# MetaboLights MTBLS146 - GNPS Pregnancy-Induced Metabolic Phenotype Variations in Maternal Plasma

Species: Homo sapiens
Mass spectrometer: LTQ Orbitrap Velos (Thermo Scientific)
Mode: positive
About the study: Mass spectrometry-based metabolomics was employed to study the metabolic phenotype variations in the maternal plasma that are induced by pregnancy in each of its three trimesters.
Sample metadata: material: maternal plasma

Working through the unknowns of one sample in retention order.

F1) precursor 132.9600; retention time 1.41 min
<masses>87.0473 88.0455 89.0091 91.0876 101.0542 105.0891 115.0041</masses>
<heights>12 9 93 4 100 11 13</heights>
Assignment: Likely inorganic or metal-containing ion. A better scan would help confirm this. Confidence 0.78.

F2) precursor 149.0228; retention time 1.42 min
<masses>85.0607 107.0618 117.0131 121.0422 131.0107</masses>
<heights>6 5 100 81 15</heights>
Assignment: Tentative composition C8H5O3+. A better scan would help confirm this. Some main peaks are unassigned, so the spectrum may be mixed.

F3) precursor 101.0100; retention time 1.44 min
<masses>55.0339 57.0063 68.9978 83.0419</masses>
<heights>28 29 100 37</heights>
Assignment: Likely inorganic or metal-containing ion. A better scan would help confirm this. Confidence 0.78.

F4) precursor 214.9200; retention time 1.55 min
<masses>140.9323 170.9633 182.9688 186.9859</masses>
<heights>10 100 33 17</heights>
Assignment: Likely inorganic or metal-containing ion. A better scan would help confirm this. Confidence 0.78.

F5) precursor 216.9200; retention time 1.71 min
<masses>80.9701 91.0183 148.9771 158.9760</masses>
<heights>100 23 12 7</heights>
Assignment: Likely inorganic or metal-containing ion. Confidence 0.80.

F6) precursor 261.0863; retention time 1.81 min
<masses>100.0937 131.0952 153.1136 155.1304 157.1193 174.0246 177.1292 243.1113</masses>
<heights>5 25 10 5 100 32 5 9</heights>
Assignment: The ion is C8H18N2NaO4S+. A better scan would help confirm this.

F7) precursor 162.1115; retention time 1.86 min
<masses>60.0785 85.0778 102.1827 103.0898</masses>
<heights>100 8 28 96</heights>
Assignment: Tentative composition C7H16NO3+. A better scan would help confirm this. Some main peaks are unassigned, so the spectrum may be mixed.

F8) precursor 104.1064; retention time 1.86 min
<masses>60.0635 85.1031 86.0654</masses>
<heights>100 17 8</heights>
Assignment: Tentative composition C5H14NO+. Some main peaks are unassigned, so the spectrum may be mixed.

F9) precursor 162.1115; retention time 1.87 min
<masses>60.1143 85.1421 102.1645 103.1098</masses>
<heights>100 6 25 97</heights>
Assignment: Tentative composition C7H16NO3+. A better scan would help confirm this. Some main peaks are unassigned, so the spectrum may be mixed.

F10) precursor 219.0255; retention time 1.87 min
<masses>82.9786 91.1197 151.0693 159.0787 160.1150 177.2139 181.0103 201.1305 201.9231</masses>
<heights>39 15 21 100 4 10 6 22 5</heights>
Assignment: Likely inorganic or metal-containing ion. A better scan would help confirm this. Confidence 0.76.

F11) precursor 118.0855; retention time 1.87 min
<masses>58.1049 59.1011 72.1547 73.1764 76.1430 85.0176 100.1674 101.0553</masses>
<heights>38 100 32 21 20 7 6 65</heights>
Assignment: Tentative composition C5H12NO2+. A better scan would help confirm this. Some main peaks are unassigned, so the spectrum may be mixed.

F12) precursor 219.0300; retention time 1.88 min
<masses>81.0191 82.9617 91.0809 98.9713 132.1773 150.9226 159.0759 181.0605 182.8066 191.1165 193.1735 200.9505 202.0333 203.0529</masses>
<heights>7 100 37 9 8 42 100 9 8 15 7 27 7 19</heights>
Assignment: Likely inorganic or metal-containing ion. A better scan would help confirm this. Confidence 0.78.

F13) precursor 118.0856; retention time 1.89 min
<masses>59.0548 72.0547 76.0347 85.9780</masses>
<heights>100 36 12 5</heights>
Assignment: Tentative composition C5H12NO2+. A better scan would help confirm this. Some main peaks are unassigned, so the spectrum may be mixed.

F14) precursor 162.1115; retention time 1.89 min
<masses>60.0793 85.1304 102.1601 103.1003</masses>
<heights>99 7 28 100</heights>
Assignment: Tentative composition C7H16NO3+. Confidence 0.64.
Peak formulas, by exact mass: 60.0793 C3H10N+

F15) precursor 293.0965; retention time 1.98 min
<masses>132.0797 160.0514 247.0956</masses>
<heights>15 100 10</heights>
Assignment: The ion is C10H17N2O8+. A better scan would help confirm this.

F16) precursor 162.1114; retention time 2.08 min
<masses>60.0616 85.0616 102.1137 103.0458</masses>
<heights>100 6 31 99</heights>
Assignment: Tentative composition C7H16NO3+. A better scan would help confirm this. Some main peaks are unassigned, so the spectrum may be mixed.

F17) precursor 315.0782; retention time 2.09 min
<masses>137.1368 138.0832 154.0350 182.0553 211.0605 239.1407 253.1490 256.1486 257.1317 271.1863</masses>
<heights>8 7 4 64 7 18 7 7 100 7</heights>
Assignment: Tentative composition C10H16N2NaO8+. A better scan would help confirm this. Some main peaks are unassigned, so the spectrum may be mixed.

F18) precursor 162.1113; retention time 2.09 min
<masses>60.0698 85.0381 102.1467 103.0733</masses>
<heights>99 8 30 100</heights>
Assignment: Tentative composition C7H16NO3+. A better scan would help confirm this. Some main peaks are unassigned, so the spectrum may be mixed.

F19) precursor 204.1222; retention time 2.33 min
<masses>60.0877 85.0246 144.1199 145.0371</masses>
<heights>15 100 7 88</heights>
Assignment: Tentative composition C9H18NO4+. Some main peaks are unassigned, so the spectrum may be mixed.

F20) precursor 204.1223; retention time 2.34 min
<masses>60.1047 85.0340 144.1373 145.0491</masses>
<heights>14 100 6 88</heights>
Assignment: Tentative composition C9H18NO4+. Some main peaks are unassigned, so the spectrum may be mixed.

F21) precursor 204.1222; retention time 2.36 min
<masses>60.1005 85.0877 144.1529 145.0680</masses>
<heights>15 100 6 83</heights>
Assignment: The ion is C9H18NO4+. A better scan would help confirm this. Confidence 0.90.

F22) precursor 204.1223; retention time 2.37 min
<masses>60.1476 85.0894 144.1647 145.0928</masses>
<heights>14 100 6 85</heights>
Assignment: The ion is C9H18NO4+. A better scan would help confirm this. Confidence 0.94.

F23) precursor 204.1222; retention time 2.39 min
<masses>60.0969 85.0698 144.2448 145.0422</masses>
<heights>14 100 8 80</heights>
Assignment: The ion is C9H18NO4+. A better scan would help confirm this. Some main peaks are unassigned, so the spectrum may be mixed.

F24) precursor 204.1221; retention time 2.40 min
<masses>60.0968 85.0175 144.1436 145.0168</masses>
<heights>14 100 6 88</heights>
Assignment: The ion is C9H18NO4+. A better scan would help confirm this. Some main peaks are unassigned, so the spectrum may be mixed.

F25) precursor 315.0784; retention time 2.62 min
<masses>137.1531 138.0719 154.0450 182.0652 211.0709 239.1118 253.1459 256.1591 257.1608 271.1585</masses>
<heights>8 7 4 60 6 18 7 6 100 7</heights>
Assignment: Tentative composition C10H16N2NaO8+. A better scan would help confirm this. Some main peaks are unassigned, so the spectrum may be mixed.

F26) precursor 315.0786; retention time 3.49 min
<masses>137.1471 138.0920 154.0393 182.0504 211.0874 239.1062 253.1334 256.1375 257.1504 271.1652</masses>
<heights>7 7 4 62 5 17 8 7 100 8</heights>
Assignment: Tentative composition C10H16N2NaO8+. A better scan would help confirm this. Some main peaks are unassigned, so the spectrum may be mixed.

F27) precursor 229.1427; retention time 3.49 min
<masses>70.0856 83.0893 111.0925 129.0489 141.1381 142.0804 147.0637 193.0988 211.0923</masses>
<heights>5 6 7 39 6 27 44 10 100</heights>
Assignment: Tentative composition C12H21O4+. A better scan would help confirm this. Some main peaks are unassigned, so the spectrum may be mixed.

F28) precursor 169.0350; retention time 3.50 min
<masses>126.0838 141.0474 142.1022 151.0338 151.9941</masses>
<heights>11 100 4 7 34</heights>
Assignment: Tentative composition C5H5N4O3+. A better scan would help confirm this. Some main peaks are unassigned, so the spectrum may be mixed.

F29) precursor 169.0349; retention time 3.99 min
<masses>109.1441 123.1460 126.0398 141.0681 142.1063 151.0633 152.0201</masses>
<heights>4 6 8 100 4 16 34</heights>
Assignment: The ion is C5H5N4O3+. A better scan would help confirm this. Some main peaks are unassigned, so the spectrum may be mixed.
